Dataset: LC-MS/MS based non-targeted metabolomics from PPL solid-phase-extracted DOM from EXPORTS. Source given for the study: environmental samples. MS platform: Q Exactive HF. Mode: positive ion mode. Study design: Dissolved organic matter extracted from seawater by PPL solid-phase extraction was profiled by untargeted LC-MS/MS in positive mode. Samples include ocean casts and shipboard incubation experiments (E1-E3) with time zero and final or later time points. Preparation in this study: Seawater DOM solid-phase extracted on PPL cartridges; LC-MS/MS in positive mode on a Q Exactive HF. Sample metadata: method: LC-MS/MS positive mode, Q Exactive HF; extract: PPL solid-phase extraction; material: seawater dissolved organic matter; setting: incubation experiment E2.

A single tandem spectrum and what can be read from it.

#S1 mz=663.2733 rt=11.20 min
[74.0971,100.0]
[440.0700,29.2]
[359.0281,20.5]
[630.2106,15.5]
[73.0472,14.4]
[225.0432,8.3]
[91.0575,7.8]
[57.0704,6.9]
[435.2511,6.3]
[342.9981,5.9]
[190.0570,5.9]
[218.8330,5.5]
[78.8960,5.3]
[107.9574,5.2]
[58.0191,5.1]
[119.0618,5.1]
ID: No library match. No confident formula. Fragments with one fitting formula: 74.0971 C4H12N+, 57.0704 C4H9+.
